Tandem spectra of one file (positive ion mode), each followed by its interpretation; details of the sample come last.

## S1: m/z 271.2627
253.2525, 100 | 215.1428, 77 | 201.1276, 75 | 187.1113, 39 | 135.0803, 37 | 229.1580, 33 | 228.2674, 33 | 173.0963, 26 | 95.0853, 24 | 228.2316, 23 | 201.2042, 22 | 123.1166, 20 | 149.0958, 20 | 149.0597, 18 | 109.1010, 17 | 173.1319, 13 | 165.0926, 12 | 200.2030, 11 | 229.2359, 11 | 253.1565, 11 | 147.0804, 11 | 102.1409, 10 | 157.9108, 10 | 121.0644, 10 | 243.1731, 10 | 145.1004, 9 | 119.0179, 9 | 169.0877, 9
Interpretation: Ion formula C17H35O2+; adduct and structure open. Observed at 23.6 min.

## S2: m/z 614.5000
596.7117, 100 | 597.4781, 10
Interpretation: Reads as inorganic or metal-containing ion. Observed at 23.6 min.

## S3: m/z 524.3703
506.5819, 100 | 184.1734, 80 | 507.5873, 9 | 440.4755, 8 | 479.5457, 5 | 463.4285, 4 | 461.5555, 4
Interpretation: Ion formula probably C26H55NO7P+. Much of the strong signal is not assigned to this ion. Observed at 23.7 min.

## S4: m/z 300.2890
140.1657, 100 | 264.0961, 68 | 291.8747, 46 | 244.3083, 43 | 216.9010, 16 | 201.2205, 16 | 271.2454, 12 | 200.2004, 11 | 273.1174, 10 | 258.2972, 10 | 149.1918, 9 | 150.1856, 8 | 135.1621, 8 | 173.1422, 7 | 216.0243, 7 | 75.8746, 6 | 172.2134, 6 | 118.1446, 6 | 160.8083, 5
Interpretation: Ion formula C18H38NO2+; adduct and structure open. Much of the strong signal is not assigned to this ion. Observed at 23.7 min.

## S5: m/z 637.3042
581.2418, 100 "C29H43O8P2+ (loss of C4H8)" | 525.1799, 37 "C25H35O8P2+ (loss of C8H16)" | 393.0863, 16 "C15H23O8P2+" | 637.3043, 14 "C33H51O8P2+ precursor" | 337.0237, 6 "C11H15O8P2+" | 469.1172, 5 "C21H27O8P2+ (loss of C12H24)"
Interpretation: Ion formula probably C33H51O8P2+. Another ion of the same compound would help confirm this. Observed at 23.7 min.

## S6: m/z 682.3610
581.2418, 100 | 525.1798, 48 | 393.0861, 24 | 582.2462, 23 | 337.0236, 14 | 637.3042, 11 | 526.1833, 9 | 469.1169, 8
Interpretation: Neutral losses: C2H7N to 637.3042. Tentative formulas, best first: C35H56NO10S+, score 0.08. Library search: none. Observed at 23.8 min.

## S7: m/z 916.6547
309.2786, 100 "C20H37O2+" | 133.0859, 14 "C6H13O3+"
Interpretation: Likely CCCCCCCCC=CCCCCCCCC(=O)OCCOCCOCCOCCOCCOCCOCCOCCOCCOCCOCCOCCOCCOCCO or a close isomer (C46H90O16, [M+NH4]+). This scan alone may not settle the call. Observed at 23.8 min.
Ranked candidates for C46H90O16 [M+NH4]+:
  CCCCCCCCC=CCCCCCCCC(=O)OCCOCCOCCOCCOCCOCCOCCOCCOCCOCCOCCOCCOCCOCCO (0.70)
  none of these (0.30)

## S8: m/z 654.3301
581.2405, 100 "C29H43O8P2+ (loss of C4H11N)" | 637.3002, 34 | 525.1734, 22 | 584.1996, 7 | 493.5372, 6 | 600.7568, 6 | 101.9684, 6 | 368.4247, 6 | 581.4978, 6 | 235.7379, 5 | 360.3125, 5 "C20H42NO4+" | 130.1318, 5 | 297.8310, 5 | 289.1168, 5 | 153.0316, 5 "C4H10O4P+" | 413.6708, 5 | 115.8575, 4
Interpretation: C33H54NO8P2+; most likely C33H50O8P2 as [M+NH4]+. No structure assigned. This scan alone may not settle the call. Observed at 23.8 min.
Ranked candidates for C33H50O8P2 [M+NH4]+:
  CC(C)(C)c1ccc(OP2(=O)OCC3(CO2)COP(=O)(Oc2ccc(C(C)(C)C)cc2C(C)(C)C)OC3)c(C(C)(C)C)c1 (0.28)
  none of these (0.72)

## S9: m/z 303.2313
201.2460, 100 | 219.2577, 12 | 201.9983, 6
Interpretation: Ion formula probably C20H31O2+. Much of the strong signal is not assigned to this ion. Observed at 23.8 min.

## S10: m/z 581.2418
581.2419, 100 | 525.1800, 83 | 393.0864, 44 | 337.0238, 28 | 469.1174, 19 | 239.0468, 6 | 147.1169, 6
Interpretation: Neutral losses: C4H8 to 525.1800. Small ions: 147.1169 C11H15+. Tentative formulas, best first: C38H33N2O4+, score 0.08. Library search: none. Observed at 23.8 min.

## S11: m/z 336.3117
336.3120, 100 "C19H38N5+ precursor" | 224.1868, 30 "C11H22N5+ (loss of C8H16)" | 112.0618, 24
Interpretation: Tentatively CC(C)(C)CC(C)(C)Nc1ncnc(NC(C)(C)CC(C)(C)C)n1 (C19H37N5, [M+H]+). Observed at 24.0 min.
Ranked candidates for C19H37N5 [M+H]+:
  CC(C)(C)CC(C)(C)Nc1ncnc(NC(C)(C)CC(C)(C)C)n1 (0.51)
  2-N,4-N-bis(2-ethylhexyl)-1,3,5-triazine-2,4-diamine, CCCCC(CC)CNc1ncnc(NCC(CC)CCCC)n1 (0.06)
  CCC(C)(C)C(C)(C)Nc1ncnc(NC(C)(C)C(C)(C)CC)n1 (0.03)
  none of these (0.40)

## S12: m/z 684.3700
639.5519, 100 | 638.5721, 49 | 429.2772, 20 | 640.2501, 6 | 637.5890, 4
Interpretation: Reads as siloxane background ion. This scan alone may not settle the call. Observed at 24.0 min.

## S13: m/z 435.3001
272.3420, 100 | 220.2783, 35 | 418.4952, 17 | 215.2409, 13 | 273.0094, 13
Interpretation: Ion formula C28H39N2O2+; adduct and structure open. This scan alone may not settle the call. Much of the strong signal is not assigned to this ion. Observed at 24.1 min.

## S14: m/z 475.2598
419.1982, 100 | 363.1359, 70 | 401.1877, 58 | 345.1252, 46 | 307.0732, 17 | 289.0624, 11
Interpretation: Neutral losses: C4H8 to 419.1982. Tentative formulas, best first: C27H40O5P+, score 0.51; C29H35N2O4+, score 0.14. If right, neutral C27H39O5P, [M+H]+. If C27H40O5P+: assigned ions: 419.1982 C23H32O5P+, 401.1877 C23H30O4P+, 363.1359 C19H24O5P+, 345.1252 C19H22O4P+, 307.0732 C15H16O5P+, 289.0624 C15H14O4P+. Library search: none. Observed at 24.1 min.

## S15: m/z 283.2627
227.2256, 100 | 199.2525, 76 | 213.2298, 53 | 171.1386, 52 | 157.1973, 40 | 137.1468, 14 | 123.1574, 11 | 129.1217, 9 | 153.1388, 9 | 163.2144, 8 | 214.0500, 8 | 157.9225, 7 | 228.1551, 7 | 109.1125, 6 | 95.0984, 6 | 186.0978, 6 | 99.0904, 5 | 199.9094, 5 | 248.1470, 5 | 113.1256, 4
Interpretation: Ion formula probably C18H35O2+. Much of the strong signal is not assigned to this ion. Observed at 24.2 min.

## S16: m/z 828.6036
309.2787, 100 "C20H37O2+" | 133.0859, 13 "C6H13O3+"
Interpretation: Tentatively CCCCCCCCC=CCCCCCCCC(=O)OCCOCCOCCOCCOCCOCCOCCOCCOCCOCCOCCOCCO or a related isomer (C42H82O14, [M+NH4]+). Observed at 24.3 min.
Ranked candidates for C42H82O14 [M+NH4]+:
  CCCCCCCCC=CCCCCCCCC(=O)OCCOCCOCCOCCOCCOCCOCCOCCOCCOCCOCCOCCO (0.58)
  CCCCCCCCC=CCCCCCCCC(=O)C(O)COCCOCCOCCOCCOCCOCCOCCOCCOCCOCCOCCO (0.05)
  none of these (0.37)

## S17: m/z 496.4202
133.0858, 100 | 177.1118, 26 | 283.1747, 17 "C12H27O7+" | 184.0730, 16 | 104.1070, 12 | 97.1011, 6 "C7H13+" | 195.1225, 5 "C8H19O5+" | 239.1486, 5 "C10H23O6+" | 479.3937, 5 "C26H55O7+ (loss of NH3)" | 111.1169, 4 "C8H15+" | 285.2787, 4 | 117.0910, 4 "C6H13O2+"
Interpretation: Tentatively 3,6,9,12,15,18-Hexaoxadotriacontan-1-ol, CCCCCCCCCCCCCCOCCOCCOCCOCCOCCOCCO or a related isomer (C26H54O7, [M+NH4]+). Observed at 24.4 min.
Ranked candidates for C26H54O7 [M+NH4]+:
  3,6,9,12,15,18-Hexaoxadotriacontan-1-ol, CCCCCCCCCCCCCCOCCOCCOCCOCCOCCOCCO (0.41)
  CCCCCCCCCCCCC(C)OCCOCCOCCOCCOCCOCCO (in silico) (0.07)
  none of these (0.52)

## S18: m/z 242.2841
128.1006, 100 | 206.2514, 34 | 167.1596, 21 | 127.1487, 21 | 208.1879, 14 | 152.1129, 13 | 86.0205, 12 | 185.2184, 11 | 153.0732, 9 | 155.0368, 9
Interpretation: Ion formula probably C16H36N+. Much of the strong signal is not assigned to this ion. Observed at 24.4 min.

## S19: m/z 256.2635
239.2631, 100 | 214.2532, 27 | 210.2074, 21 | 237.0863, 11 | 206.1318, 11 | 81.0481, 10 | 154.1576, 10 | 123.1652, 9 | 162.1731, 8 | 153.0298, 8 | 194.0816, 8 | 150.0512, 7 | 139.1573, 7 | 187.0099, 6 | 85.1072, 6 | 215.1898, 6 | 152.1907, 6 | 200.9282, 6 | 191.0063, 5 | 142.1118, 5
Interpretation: Ion formula C16H34NO+; adduct and structure open. This scan alone may not settle the call. Observed at 24.4 min.

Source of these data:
Organism: Homo sapiens
Instrument: LTQ Orbitrap Velos
Study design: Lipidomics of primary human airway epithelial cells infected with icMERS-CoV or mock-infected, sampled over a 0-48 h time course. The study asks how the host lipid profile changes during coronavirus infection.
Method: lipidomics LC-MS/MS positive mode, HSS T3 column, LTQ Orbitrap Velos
Material: primary human airway epithelial cells
Treatment: icMERS-CoV infection
Time: 24 h
Study: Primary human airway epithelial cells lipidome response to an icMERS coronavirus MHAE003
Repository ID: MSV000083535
